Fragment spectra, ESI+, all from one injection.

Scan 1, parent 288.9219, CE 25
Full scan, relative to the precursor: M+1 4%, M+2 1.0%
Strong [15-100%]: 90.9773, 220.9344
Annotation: Likely inorganic or metal-containing ion. Retention 1345 s.

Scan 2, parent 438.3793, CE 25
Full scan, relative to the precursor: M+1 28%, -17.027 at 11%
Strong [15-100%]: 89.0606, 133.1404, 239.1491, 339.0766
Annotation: Tentative composition C23H52NO6+. This scan alone may not settle the call. Retention 1345 s.
Chance of each structure for C23H48O6 [M+NH4]+: 2-[2-[2-[2-(2-tridecoxyethoxy)ethoxy]ethoxy]ethoxy]ethanol, CCCCCCCCCCCCCOCCOCCOCCOCCOCCO 0.25; other 0.75
Peak assignments: m/z 239.1491 C10H23O6+

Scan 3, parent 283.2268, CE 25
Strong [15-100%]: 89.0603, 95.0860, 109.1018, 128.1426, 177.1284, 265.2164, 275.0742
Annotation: Tentative composition C17H31O3+. The spectrum may be mixed. Retention 1346 s.
Peak assignments: m/z 109.1018 C8H13+; m/z 95.0860 C7H11+

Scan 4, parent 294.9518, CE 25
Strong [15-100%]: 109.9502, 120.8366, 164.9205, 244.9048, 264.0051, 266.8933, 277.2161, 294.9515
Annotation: Likely inorganic or metal-containing ion. This scan alone may not settle the call. The spectrum may be mixed. Retention 1348 s.

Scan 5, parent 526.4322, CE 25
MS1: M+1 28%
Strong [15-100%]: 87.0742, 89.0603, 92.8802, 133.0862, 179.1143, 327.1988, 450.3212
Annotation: Tentative composition C27H60NO8+. This scan alone may not settle the call. Retention 1348 s.

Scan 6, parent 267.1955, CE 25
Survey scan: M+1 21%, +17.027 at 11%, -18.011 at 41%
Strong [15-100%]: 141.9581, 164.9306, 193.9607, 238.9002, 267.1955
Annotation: Tentative composition C16H27O3+. This scan alone may not settle the call. Retention 1348 s.

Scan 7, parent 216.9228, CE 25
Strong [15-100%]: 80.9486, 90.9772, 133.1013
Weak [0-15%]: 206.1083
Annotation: Likely inorganic or metal-containing ion. The spectrum may be mixed. Retention 1348 s.

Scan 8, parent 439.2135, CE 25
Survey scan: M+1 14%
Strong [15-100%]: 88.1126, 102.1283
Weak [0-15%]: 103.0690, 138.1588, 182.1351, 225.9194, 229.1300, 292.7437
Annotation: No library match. No formula scored well. Fragments with one fitting formula: 102.1283 C6H16N+, 88.1126 C5H14N+. Retention 1349 s.

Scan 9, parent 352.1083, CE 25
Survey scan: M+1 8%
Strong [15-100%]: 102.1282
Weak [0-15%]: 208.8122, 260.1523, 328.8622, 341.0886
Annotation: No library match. Ranked ion formulas (unconfirmed): C9H22NO13+ (46% of fragment height). Fragments with one fitting formula: 102.1282 C6H16N+. Retention 1349 s.

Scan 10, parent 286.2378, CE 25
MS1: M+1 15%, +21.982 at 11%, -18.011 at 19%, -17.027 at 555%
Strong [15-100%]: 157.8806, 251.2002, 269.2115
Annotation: Tentative composition C16H32NO3+. Retention 1350 s.

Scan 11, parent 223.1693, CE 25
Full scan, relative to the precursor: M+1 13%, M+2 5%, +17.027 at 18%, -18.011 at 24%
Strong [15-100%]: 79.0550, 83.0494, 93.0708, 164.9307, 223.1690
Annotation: Tentative composition C14H23O2+. Retention 1350 s.
Chance of each structure for C14H22O2 [M+H]+: 6-nonyl-2H-pyran-2-one, CCCCCCCCCc1cccc(=O)o1 0.13; hexyl bicyclo[2.2.1]hept-2-ene-1-carboxylate, CCCCCCOC(=O)C12C=CC(CC1)C2 0.06; 1,10-diethoxydeca-1,9-diyne, CCOC#CCCCCCCC#COCC 0.04; other 0.77
Peak assignments: m/z 223.1690 C14H23O2+ (precursor); m/z 93.0708 C7H9+; m/z 83.0494 C5H7O+; m/z 79.0550 C6H7+

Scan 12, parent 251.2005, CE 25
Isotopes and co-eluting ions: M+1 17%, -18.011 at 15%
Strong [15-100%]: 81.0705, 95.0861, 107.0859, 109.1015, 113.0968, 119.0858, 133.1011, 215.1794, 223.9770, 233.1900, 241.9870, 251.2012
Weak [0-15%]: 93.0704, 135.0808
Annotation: The ion is C16H27O2+. Retention 1350 s.
Peak assignments: m/z 251.2012 C16H27O2+ (precursor); m/z 135.0808 C9H11O+; m/z 133.1011 C10H13+; m/z 119.0858 C9H11+; m/z 113.0968 C7H13O+; m/z 109.1015 C8H13+; m/z 107.0859 C8H11+; m/z 95.0861 C7H11+; m/z 93.0704 C7H9+; m/z 81.0705 C6H9+

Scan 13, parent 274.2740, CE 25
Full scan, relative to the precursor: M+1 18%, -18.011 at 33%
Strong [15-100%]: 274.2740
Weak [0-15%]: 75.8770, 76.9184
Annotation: Tentative composition C16H36NO2+. This scan alone may not settle the call. Retention 1351 s.

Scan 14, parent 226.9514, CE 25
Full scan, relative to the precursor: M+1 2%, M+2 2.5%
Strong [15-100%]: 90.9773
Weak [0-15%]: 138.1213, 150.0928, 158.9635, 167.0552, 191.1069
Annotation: Likely salt cluster ion: C3HO4F3Na3+. Retention 1351 s.

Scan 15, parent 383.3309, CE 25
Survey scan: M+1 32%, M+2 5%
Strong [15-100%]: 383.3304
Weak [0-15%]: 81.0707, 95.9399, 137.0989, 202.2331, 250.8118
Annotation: Tentative composition C27H43O+. Retention 1351 s.

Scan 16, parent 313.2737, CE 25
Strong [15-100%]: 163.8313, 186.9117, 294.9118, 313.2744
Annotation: Tentative composition C19H37O3+. This scan alone may not settle the call. Much of the strong signal is not assigned to this ion. The spectrum may be mixed. Retention 1351 s.

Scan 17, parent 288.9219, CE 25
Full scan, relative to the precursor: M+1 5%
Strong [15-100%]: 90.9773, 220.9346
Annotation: Likely inorganic or metal-containing ion. Retention 1352 s.

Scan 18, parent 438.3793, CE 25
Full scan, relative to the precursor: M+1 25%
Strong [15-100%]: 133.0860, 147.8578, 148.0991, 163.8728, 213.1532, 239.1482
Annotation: Tentative composition C23H52NO6+. This scan alone may not settle the call. Retention 1352 s.

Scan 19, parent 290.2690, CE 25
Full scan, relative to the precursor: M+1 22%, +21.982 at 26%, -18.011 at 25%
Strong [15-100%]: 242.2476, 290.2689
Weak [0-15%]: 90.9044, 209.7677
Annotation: Tentative composition C16H36NO3+. This scan alone may not settle the call. Retention 1353 s.

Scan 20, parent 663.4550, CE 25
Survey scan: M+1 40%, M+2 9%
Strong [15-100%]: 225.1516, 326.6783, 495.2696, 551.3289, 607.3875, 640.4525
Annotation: The ion is C42H64O4P+. This scan alone may not settle the call. Retention 1353 s.

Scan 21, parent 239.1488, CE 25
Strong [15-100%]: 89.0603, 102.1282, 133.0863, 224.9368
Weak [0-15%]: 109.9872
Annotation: [M+H]+ of C10H22O6; best candidate, uncertain: pentaethylene glycol, OCCOCCOCCOCCOCCO. The spectrum may be mixed. Retention 1353 s.
Chance of each structure for C10H22O6 [M+H]+: pentaethylene glycol, OCCOCCOCCOCCOCCO 0.67; other 0.33
Peak assignments: m/z 133.0863 C6H13O3+; m/z 89.0603 C4H9O2+

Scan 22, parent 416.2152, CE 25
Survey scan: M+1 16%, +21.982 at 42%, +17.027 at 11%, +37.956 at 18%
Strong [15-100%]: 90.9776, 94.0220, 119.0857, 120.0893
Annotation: Tentative composition C24H31O6+. The selected precursor is its M+1 isotope peak. Retention 1353 s.

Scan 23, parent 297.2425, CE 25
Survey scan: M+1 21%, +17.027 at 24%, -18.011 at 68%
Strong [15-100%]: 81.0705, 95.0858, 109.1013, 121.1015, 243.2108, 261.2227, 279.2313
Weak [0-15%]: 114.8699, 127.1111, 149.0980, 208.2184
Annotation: The ion is C18H33O3+. Retention 1354 s.

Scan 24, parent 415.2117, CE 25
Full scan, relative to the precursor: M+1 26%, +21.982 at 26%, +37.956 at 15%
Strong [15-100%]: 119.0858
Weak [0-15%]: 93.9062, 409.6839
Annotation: Tentative composition C24H31O6+. Retention 1354 s.
Chance of each structure for C24H30O6 [M+H]+: Dimethyldibenzylidene sorbitol, Cc1ccc(C2OC3COC(c4ccc(C)c(C)c4)OC3C(C(O)CO)O2)cc1C 0.30; CCc1ccc(C2OC3COC(c4ccc(CC)cc4)OC3C(C(O)CO)O2)cc1 0.07; other 0.63
Peak assignments: m/z 119.0858 C9H11+

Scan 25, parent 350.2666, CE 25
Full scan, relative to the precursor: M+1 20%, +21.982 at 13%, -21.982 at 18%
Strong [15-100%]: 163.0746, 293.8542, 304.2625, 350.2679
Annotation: Tentative composition C19H37NNaO3+. This scan alone may not settle the call. Retention 1354 s.
Chance of each structure for C19H37NO3 [M+Na]+: Val-C14:0, CCCCCCCCCCCCCC(=O)NC(C(=O)O)C(C)C 0.08; Ala-C16:0, CCCCCCCCCCCCCCCC(=O)NC(C)C(=O)O 0.04; other 0.88
Peak assignments: m/z 350.2679 C19H37NNaO3+ (precursor); m/z 304.2625 C18H35NNaO+; m/z 163.0746 C8H12NaO2+

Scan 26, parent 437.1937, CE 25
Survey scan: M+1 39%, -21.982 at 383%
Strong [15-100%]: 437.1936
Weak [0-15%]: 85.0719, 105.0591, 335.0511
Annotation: Tentative composition C24H30NaO6+. Another ion of the same compound would help confirm this. Retention 1354 s.

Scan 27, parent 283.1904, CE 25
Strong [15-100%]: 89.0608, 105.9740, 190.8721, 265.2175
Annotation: Tentative composition C16H27O4+. This scan alone may not settle the call. Much of the strong signal is not assigned to this ion. The spectrum may be mixed. Retention 1355 s.

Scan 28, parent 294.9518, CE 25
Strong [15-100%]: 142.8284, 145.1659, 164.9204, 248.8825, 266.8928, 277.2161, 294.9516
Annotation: Likely inorganic or metal-containing ion. The spectrum may be mixed. Retention 1356 s.

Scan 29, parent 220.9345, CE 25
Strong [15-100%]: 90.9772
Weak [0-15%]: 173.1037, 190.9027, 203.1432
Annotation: Likely inorganic or metal-containing ion. Retention 1356 s.

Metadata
Species: Homo sapiens
Acquired on: Thermo Q Exactive Orbitrap
Run details: a blank or control run
Method: positive ion mode
Strain: RCC4
Material: renal cancer cells
Extract: methanol-chloroform lipid extraction
Medium: DMEM with 10% fetal bovine serum
Genotype: control shRNA (shNC)
Title: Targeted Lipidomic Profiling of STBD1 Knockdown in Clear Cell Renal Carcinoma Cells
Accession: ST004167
